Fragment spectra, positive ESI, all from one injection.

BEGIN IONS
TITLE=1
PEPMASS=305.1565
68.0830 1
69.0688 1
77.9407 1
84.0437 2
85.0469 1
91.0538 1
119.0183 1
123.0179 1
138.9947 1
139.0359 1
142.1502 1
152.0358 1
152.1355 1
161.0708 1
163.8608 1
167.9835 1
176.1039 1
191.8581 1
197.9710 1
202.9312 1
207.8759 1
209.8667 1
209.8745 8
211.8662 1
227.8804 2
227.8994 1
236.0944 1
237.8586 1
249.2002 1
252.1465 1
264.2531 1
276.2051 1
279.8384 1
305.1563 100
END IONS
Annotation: Formula: undetermined. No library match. Eluted at 2.1 min. Collision energy 15.

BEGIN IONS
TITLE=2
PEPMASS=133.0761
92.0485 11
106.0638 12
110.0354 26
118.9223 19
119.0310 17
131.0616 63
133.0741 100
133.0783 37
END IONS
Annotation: Tentative composition C8H9N2+. This scan alone may not settle the call. Eluted at 1.4 min. Collision energy 15.

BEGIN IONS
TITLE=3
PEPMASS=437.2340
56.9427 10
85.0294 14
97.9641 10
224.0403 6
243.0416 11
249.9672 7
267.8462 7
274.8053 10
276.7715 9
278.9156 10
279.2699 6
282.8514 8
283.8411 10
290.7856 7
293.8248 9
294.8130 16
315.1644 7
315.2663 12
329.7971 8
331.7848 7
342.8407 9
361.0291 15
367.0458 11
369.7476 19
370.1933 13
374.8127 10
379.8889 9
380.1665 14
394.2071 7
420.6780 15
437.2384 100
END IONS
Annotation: Tentative composition C18H38NaO10+. This ion alone may not settle the call. Eluted at 2.6 min. Collision energy 15.

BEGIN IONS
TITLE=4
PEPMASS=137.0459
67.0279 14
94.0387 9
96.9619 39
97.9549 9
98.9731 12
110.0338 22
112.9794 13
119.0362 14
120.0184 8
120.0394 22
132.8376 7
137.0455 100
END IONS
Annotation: Composition C5H5N4O+; not identified further. This scan alone may not settle the call. Eluted at 1.4 min. Collision energy 15.

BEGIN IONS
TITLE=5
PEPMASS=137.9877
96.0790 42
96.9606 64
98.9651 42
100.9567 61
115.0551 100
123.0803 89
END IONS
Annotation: Reads as inorganic or metal-containing ion. This scan alone may not settle the call. (p = 0.78). Eluted at 2.5 min. Collision energy 15.

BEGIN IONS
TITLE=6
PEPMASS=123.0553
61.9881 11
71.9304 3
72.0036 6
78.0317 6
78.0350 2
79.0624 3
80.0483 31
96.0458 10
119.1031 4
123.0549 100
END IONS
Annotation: Composition C6H7N2O+; not identified further. This scan alone may not settle the call. Eluted at 1.4 min. Collision energy 15.

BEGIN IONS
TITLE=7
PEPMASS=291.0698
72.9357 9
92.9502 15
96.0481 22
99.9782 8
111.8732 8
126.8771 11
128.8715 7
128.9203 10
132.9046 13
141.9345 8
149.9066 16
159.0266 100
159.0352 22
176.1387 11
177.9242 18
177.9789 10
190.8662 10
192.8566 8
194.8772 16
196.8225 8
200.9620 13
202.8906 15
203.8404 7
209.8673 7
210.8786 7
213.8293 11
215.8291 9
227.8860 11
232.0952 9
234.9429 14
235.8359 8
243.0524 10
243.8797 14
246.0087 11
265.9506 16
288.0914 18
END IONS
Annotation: Tentative composition C10H12N4NaO5+. This ion alone may not settle the call. Some main peaks are unassigned, so the spectrum may be mixed. Eluted at 1.7 min. Collision energy 15.

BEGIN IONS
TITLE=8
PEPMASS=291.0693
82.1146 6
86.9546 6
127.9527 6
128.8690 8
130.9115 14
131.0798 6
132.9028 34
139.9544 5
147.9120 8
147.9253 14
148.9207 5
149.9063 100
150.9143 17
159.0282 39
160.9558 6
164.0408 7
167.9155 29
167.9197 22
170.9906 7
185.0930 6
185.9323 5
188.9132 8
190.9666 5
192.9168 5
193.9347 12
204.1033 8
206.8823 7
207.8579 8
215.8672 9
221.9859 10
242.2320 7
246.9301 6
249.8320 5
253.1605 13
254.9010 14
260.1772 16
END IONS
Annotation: Tentative composition C10H12N4NaO5+. This ion alone may not settle the call. Some main peaks are unassigned, so the spectrum may be mixed. Eluted at 1.4 min. Collision energy 15.

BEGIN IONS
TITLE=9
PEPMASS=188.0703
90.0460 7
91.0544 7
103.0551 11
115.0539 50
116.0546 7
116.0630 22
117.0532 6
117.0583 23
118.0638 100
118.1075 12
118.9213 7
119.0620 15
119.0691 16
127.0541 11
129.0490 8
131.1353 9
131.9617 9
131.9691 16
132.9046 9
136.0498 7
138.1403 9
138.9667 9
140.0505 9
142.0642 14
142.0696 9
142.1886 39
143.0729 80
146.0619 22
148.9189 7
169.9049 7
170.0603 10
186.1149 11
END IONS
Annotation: Composition C11H10NO2+; not identified further. Eluted at 1.3 min. Collision energy 15.

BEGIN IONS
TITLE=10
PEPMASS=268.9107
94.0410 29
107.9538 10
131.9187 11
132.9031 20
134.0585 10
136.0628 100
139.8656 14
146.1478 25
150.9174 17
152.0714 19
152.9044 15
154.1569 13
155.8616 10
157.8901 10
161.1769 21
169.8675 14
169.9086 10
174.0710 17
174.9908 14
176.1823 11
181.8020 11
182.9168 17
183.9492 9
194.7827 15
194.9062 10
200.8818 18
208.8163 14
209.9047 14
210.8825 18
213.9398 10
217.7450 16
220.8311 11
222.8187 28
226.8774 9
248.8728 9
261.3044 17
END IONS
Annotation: Formula: undetermined. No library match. Eluted at 1.8 min. Collision energy 15.

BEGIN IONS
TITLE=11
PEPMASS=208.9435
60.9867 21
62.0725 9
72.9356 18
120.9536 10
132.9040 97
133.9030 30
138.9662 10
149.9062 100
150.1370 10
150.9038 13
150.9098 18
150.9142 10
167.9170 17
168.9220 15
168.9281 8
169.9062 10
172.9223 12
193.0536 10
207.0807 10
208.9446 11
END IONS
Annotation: Reads as inorganic or metal-containing ion. This scan alone may not settle the call. (p = 0.78). Eluted at 2.8 min. Collision energy 15.

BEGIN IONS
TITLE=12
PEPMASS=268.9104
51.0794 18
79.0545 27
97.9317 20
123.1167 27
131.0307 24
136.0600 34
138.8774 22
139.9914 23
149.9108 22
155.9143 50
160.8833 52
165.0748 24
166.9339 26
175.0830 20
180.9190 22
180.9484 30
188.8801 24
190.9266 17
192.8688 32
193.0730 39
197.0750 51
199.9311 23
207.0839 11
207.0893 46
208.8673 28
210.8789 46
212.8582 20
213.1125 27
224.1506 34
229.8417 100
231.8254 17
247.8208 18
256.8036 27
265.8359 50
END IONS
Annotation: Formula: undetermined. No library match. Eluted at 2.5 min. Collision energy 15.

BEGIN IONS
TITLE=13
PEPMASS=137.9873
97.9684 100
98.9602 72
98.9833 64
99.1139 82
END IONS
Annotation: Reads as inorganic or metal-containing ion. This scan alone may not settle the call. (p = 0.78). Eluted at 2.7 min. Collision energy 15.

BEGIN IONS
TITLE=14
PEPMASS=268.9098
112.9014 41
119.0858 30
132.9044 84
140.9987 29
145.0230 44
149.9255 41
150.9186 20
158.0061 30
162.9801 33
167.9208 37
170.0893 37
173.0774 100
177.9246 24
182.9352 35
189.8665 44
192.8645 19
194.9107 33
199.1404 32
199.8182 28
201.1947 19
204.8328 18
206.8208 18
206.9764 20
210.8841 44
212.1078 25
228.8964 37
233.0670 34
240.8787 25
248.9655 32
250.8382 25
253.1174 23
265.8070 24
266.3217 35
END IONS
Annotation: Neutral losses: C2H4 to 240.8787, C2H2O3 to 194.9107. Formula: undetermined. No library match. Eluted at 2.8 min. Collision energy 15.

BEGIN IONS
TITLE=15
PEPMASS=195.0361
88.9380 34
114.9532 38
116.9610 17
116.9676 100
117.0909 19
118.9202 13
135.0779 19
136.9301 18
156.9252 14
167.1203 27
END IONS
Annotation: Reads as inorganic or metal-containing ion. This scan alone may not settle the call. (p = 0.78). Eluted at 2.1 min. Collision energy 15.

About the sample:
Instrument: Waters SYNAPT G2-S
